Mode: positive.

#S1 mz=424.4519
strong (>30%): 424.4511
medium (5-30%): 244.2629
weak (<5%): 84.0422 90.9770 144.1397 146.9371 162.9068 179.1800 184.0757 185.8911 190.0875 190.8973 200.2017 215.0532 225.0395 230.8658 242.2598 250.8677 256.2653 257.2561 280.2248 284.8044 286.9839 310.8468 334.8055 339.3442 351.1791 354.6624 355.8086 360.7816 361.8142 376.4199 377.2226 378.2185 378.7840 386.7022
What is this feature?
No annotation. Elutes at 773 s.

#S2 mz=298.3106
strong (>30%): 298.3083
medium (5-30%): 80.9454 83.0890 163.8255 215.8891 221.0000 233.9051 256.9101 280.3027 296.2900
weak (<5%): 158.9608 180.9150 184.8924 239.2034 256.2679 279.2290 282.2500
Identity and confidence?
Ion formula probably C19H40NO+. Elutes at 725 s.

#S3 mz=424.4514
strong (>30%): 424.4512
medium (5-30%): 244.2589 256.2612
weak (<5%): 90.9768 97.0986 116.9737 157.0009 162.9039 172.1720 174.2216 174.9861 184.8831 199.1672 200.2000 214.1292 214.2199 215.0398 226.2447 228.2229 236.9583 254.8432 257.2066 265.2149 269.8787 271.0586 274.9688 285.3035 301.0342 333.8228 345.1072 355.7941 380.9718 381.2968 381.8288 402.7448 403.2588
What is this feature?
Ion formula probably C28H58NO+. Elutes at 770 s.

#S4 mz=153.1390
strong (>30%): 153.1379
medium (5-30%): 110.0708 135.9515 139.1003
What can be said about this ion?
Ion formula probably C9H17N2+. This scan alone may not settle the call. Elutes at 753 s.

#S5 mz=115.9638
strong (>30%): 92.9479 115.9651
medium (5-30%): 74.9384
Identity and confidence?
Likely inorganic or metal-containing ion. This scan alone may not settle the call. (p = 0.78). Elutes at 729 s.

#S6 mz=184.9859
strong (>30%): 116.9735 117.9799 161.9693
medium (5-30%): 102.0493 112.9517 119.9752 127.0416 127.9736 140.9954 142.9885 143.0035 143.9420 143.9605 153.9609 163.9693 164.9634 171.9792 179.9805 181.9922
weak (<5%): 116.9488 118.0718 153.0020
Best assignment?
Likely inorganic or metal-containing ion. (p = 0.80). Elutes at 756 s.

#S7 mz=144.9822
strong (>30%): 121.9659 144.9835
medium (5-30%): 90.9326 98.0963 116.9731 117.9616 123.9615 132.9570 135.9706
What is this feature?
Likely inorganic or metal-containing ion. This scan alone may not settle the call. (p = 0.61). Elutes at 756 s.

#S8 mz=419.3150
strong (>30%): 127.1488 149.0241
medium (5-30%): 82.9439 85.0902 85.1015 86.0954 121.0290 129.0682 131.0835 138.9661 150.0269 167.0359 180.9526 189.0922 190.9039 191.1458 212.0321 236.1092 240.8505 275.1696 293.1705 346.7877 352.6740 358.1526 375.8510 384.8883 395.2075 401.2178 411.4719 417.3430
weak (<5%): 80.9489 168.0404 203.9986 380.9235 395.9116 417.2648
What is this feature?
C26H43O4+; most likely C26H42O4 as [M+H]+. No structure assigned. Class: Benzene and substituted derivatives. (p = 0.80). Elutes at 736 s.
Fragment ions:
- 85.1015 C6H13+
- 121.0290 C7H5O2+
- 127.1488 C9H19+
- 149.0241 C8H5O3+
- 189.0922 C12H13O2+

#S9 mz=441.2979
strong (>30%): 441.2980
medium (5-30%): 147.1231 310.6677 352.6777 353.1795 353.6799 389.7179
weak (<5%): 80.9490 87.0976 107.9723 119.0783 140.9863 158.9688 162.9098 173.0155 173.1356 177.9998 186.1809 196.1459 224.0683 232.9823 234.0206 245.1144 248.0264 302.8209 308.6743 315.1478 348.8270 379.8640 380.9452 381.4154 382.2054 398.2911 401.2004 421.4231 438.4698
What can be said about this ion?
Ion formula C26H42NaO4+; adduct and structure open. This ion alone may not settle the call. Elutes at 741 s.

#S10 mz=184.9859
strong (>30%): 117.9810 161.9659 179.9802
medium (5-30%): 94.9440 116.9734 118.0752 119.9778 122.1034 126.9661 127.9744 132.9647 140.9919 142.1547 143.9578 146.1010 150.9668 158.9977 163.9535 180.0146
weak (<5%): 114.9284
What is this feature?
Likely inorganic or metal-containing ion. (p = 0.80). Elutes at 757 s.

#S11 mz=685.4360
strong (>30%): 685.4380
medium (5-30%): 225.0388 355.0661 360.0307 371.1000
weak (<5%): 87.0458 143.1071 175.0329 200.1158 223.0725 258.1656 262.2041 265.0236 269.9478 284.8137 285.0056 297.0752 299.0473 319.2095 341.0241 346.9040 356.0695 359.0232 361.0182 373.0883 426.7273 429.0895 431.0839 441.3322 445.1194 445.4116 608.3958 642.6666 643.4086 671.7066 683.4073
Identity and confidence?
Ion formula probably C42H63NaO4P+. This ion alone may not settle the call. Elutes at 733 s.

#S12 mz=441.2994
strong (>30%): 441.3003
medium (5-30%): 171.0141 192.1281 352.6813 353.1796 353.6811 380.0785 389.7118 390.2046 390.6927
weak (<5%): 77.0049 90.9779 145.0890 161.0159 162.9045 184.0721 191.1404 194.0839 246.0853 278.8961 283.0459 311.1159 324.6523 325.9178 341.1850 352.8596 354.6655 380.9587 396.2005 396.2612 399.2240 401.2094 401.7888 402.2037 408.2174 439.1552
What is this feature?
Ion formula probably C26H42NaO4+. This ion alone may not settle the call. Elutes at 736 s.

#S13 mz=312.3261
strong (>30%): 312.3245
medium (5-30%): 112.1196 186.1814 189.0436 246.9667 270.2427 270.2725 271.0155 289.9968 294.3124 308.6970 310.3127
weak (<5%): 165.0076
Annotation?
Ion formula probably C20H42NO+. This scan alone may not settle the call. Elutes at 759 s.

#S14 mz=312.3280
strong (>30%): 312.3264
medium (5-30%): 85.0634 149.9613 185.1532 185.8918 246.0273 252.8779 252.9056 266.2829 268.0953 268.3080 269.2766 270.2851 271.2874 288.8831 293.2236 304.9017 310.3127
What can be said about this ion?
Ion formula probably C20H42NO+. This scan alone may not settle the call. Elutes at 747 s.

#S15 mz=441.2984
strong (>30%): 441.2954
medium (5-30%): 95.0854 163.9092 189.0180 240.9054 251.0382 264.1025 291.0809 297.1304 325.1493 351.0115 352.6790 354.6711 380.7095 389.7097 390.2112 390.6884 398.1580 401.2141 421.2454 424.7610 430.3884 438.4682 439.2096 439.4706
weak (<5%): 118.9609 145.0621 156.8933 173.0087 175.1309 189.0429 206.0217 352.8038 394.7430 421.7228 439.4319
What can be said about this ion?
Ion formula probably C26H42NaO4+. This ion alone may not settle the call. Elutes at 737 s.

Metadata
Organism or sample type: Mus musculus
Mass spectrometer: Bruker impact HD (Q-TOF)
Preparation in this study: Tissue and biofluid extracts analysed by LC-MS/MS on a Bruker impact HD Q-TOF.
Sample: material: urine; treatment: poly(I:C) (maternal immune stimulation); time: embryonic day 17.5
Data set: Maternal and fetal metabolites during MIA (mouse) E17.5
Keywords: Microbiome, pregnancy, fetomaternal
